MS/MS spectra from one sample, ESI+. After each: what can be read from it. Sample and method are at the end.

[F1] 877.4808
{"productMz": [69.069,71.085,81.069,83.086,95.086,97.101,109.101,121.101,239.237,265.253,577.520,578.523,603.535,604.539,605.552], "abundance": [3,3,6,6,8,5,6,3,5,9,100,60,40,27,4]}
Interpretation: By mass alone: 109.101 C8H13+, 95.086 C7H11+, 83.086 C6H11+, 81.069 C6H9+.

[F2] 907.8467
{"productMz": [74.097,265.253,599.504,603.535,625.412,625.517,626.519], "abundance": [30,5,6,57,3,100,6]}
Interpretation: Tentative composition C56H111N2O6+. This ion alone may not settle the call.
Annotated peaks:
- 625.517 C36H69N2O6+
- 265.253 C18H33O+
- 74.097 C4H12N+

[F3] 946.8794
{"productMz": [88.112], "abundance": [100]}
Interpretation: Tentative composition C60H116NO6+. Class: Glycerolipids.

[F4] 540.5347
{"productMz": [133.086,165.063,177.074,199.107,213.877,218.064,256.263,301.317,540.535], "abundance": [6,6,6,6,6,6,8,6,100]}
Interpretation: Tentative composition C34H70NO3+.

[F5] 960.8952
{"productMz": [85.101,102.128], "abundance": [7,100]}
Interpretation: Tentative composition C61H118NO6+.
Annotated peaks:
- 85.101 C6H13+

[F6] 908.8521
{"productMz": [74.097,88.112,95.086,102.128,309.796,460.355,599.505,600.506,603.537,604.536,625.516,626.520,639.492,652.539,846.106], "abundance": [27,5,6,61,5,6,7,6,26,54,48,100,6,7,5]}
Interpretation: By mass alone: 102.128 C6H16N+, 95.086 C7H11+, 88.112 C5H14N+, 74.097 C4H12N+.

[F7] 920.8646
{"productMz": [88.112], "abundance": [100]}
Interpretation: Tentative composition C58H114NO6+. Class: Glycerolipids.

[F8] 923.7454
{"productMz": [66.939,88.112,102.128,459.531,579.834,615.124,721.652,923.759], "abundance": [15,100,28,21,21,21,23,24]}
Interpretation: Composition C57H104KO6+; not identified further. This ion alone may not settle the call. Some main peaks are unassigned, so the spectrum may be mixed.

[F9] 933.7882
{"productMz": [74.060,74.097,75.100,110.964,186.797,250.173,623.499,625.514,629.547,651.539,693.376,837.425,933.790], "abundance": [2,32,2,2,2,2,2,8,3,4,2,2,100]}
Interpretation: Composition C59H106NaO6+; not identified further. This ion alone may not settle the call.

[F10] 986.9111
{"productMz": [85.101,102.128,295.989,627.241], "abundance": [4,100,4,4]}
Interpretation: Tentative composition C63H120NO6+.
Annotated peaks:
- 85.101 C6H13+

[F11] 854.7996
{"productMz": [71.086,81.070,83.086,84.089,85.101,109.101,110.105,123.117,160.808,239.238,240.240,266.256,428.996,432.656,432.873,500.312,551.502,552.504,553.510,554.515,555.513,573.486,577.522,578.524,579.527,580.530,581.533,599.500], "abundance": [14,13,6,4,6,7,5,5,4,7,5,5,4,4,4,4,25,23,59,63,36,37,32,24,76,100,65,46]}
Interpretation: By mass alone: 109.101 C8H13+, 85.101 C6H13+, 83.086 C6H11+, 81.070 C6H9+, 71.086 C5H11+.

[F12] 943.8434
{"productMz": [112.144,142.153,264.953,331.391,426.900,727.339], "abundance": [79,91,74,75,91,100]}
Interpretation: Composition C59H111N2O6+; not identified further. This ion alone may not settle the call. Some main peaks are unassigned, so the spectrum may be mixed.

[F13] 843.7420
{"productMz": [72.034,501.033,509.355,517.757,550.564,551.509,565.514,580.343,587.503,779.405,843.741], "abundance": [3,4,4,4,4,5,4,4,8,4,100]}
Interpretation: Composition C52H100NaO6+; not identified further. This ion alone may not settle the call.

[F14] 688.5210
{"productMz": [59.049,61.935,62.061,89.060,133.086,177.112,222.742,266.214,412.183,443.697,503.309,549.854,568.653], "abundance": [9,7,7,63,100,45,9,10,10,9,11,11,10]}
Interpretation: C34H74NO12+; most likely C34H70O12 as [M+NH4]+. No structure assigned. Class: Organooxygen compounds.
Candidates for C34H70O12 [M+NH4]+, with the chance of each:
- CCCCCCCCCCCCOCCOCCOCCOCCOCCOCCOCCOCCOCCOCCOCCO (0.36)
- CCCCCCCCCCC(C)OCCOCCOCCOCCOCCOCCOCCOCCOCCOCCOCCO (in silico) (0.04)
- something else (0.60)
Annotated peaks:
- 503.309 C22H47O12+
- 177.112 C8H17O4+
- 133.086 C6H13O3+
- 89.060 C4H9O2+
- 59.049 C3H7O+

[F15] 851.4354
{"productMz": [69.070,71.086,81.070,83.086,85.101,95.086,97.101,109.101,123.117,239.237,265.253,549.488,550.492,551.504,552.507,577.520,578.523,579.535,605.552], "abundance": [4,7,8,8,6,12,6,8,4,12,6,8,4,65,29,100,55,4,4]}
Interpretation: By mass alone: 109.101 C8H13+, 97.101 C7H13+, 95.086 C7H11+, 85.101 C6H13+, 83.086 C6H11+, 81.070 C6H9+, 71.086 C5H11+.

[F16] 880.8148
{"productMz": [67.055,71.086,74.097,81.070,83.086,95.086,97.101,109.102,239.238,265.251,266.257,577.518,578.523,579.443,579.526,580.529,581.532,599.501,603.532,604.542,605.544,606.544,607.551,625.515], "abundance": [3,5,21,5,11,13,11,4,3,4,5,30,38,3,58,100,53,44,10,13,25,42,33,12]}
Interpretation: By mass alone: 97.101 C7H13+, 95.086 C7H11+, 83.086 C6H11+, 74.097 C4H12N+.

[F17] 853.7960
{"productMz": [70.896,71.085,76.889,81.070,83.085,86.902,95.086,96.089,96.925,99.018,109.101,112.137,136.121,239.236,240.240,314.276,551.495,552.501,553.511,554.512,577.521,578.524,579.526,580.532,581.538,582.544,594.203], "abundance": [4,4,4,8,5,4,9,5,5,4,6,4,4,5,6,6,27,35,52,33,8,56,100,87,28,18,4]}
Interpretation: Tentative composition C52H105N2O6+. This ion alone may not settle the call.

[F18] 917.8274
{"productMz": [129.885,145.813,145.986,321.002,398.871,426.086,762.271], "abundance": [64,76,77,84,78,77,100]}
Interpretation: Composition C57H109N2O6+; not identified further. This ion alone may not settle the call. Some main peaks are unassigned, so the spectrum may be mixed.

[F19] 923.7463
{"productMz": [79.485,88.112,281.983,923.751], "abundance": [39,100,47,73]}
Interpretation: Composition C57H104KO6+; not identified further. This ion alone may not settle the call. Some main peaks are unassigned, so the spectrum may be mixed.

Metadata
Sample origin: Homo sapiens
Acquired on: Thermo Q Exactive Orbitrap
Study design: Lipidomics of prostate cancer 22Rv1 cells comparing control with two CRISPR knockouts of THEM6, a gene linked to treatment resistance and lipid homeostasis. Each cell line was extracted in three biological replicates with three technical injections each.
Run details: genotype: wild type control; extract: butanol-methanol 1:1; strain: 22Rv1; material: prostate cancer cells; chromatography: Reversed phase; Acquity CSH C18 (100 x 2.1mm, 1.7um)
Data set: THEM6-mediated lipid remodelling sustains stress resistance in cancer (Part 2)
